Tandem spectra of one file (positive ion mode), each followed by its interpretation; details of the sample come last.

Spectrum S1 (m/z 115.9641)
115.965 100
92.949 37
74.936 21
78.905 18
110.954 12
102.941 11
Reads as inorganic or metal-containing ion. A better scan would help confirm this. Retention 742 s.

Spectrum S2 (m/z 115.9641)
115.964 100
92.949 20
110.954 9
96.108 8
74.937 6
Reads as inorganic or metal-containing ion. A better scan would help confirm this. Retention 744 s.

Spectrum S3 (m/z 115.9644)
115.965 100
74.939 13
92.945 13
Probably not a sample metabolite as such: nickel adduct ion, NiC2H4NO+. Retention 745 s.

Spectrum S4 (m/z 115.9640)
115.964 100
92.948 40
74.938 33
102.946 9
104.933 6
Reads as inorganic or metal-containing ion. Retention 746 s.

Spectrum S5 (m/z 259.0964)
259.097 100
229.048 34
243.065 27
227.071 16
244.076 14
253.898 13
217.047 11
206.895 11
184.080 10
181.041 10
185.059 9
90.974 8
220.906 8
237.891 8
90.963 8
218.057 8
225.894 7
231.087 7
The ion is C15H15O4+. Retention 746 s.

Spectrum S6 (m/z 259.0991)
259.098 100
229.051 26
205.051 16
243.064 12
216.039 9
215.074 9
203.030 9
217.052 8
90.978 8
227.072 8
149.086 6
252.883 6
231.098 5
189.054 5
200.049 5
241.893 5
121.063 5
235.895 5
The ion is C15H15O4+. A better scan would help confirm this. Retention 748 s.

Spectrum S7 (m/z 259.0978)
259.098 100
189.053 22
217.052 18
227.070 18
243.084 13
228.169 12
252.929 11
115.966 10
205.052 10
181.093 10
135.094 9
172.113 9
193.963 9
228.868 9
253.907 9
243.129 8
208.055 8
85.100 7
The ion is C15H15O4+. A better scan would help confirm this. Retention 750 s.

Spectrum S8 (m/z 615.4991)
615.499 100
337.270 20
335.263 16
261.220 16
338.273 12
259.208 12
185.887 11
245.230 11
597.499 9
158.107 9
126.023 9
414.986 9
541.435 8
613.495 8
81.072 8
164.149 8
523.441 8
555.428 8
Tentative composition C39H67O5+. Retention 754 s.

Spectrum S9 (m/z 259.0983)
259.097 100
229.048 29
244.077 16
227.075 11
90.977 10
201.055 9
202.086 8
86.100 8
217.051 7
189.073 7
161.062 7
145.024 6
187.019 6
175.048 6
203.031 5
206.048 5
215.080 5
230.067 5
Tentative composition C15H15O4+. Retention 754 s.

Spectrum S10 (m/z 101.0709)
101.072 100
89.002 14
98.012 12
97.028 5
Tentative composition C4H9N2O+. A better scan would help confirm this. Retention 755 s.

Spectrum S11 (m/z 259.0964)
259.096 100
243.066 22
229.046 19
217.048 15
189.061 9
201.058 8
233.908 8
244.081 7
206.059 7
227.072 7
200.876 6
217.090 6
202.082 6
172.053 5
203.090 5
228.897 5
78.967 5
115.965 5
Tentative composition C15H15O4+. Retention 755 s.

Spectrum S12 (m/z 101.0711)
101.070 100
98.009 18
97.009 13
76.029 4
Tentative composition C4H9N2O+. Retention 757 s.

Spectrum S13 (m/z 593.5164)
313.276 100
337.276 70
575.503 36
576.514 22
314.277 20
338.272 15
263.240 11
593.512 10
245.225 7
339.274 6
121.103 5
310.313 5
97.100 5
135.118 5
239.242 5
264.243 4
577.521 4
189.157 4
Tentative composition C37H69O5+. Retention 757 s.
Peaks: 97.100 C7H13+ | 245.225 C18H29+ | 313.276 C19H37O3+ | 337.276 C21H37O3+ | 575.503 C37H67O4+ (H2O lost) | 593.512 C37H69O5+ precursor

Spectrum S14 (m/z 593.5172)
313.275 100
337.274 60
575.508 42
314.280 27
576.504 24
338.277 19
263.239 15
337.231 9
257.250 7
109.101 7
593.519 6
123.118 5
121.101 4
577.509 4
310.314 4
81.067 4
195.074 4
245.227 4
Tentative composition C37H69O5+. Retention 758 s.
Peaks: 109.101 C8H13+ | 121.101 C9H13+ | 123.118 C9H15+ | 263.239 C18H31O+ | 313.275 C19H37O3+ | 337.274 C21H37O3+ | 575.508 C37H67O4+ (H2O lost) | 593.519 C37H69O5+ precursor

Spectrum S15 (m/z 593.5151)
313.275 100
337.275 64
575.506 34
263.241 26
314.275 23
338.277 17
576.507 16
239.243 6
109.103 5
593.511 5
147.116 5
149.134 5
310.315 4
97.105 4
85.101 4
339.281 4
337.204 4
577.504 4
Tentative composition C37H69O5+. Retention 759 s.
Peaks: 147.116 C11H15+ | 313.275 C19H37O3+ | 337.275 C21H37O3+ | 575.506 C37H67O4+ (H2O lost) | 593.511 C37H69O5+ precursor

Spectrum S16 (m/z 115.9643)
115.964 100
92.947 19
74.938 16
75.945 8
Reads as inorganic or metal-containing ion. A better scan would help confirm this. Retention 762 s.

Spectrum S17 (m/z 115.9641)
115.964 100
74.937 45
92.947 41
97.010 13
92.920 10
Reads as inorganic or metal-containing ion. A better scan would help confirm this. Retention 764 s.

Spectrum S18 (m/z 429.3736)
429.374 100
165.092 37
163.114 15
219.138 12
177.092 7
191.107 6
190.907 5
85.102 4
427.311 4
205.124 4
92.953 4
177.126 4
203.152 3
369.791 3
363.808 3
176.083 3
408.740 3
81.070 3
Tentative composition C29H49O2+. Retention 767 s.
Peaks: 81.070 C6H9+ | 85.102 C6H13+ | 165.092 C10H13O2+ | 177.092 C11H13O2+ | 177.126 C12H17O+ | 191.107 C12H15O2+ | 219.138 C14H19O2+ | 429.374 C29H49O2+ precursor

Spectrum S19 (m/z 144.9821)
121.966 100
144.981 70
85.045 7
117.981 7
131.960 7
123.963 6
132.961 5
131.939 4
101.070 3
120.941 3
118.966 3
Reads as inorganic or metal-containing ion. Retention 767 s.

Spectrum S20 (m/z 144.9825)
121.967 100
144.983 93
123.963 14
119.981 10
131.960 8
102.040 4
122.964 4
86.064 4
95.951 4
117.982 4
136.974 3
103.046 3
Reads as inorganic or metal-containing ion. Retention 768 s.

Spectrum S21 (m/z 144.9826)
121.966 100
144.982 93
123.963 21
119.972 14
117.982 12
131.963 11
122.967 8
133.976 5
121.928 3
Reads as inorganic or metal-containing ion. Retention 769 s.

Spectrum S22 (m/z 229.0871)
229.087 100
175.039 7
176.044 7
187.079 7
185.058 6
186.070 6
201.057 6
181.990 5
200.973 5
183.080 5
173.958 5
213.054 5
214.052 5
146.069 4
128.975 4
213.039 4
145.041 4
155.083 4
The ion is C14H13O3+. A better scan would help confirm this. Retention 769 s.

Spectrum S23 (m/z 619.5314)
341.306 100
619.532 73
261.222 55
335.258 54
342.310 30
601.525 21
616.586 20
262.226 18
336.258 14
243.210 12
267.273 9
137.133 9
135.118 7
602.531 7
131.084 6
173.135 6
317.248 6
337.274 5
Tentative composition C39H71O5+. Retention 772 s.
Peaks: 131.084 C10H11+ | 135.118 C10H15+ | 137.133 C10H17+ | 243.210 C18H27+ | 261.222 C18H29O+ | 317.248 C21H33O2+ | 335.258 C21H35O3+ | 337.274 C21H37O3+ | 341.306 C21H41O3+ | 619.532 C39H71O5+ precursor

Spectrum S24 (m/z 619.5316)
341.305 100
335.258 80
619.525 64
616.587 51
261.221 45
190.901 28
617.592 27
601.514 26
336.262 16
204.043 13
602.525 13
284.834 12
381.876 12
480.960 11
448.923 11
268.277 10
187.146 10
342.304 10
Tentative composition C39H71O5+. Retention 773 s.
Peaks: 261.221 C18H29O+ | 335.258 C21H35O3+ | 341.305 C21H41O3+ | 601.514 C39H69O4+ (H2O lost) | 619.525 C39H71O5+ precursor

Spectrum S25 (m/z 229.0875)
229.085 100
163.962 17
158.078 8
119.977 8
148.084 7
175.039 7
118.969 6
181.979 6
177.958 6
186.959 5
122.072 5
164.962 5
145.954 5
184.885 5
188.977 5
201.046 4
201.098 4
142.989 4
The ion is C14H13O3+. A better scan would help confirm this. Retention 774 s.

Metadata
Source: Citrus sinensis
MS platform: maXis 4G
Preparation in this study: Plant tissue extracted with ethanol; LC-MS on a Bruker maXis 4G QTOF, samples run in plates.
Material: Leaf
Strain: Hamlin
Genotype: rootstock: Swingle
Hlb disease rating: 3
Project: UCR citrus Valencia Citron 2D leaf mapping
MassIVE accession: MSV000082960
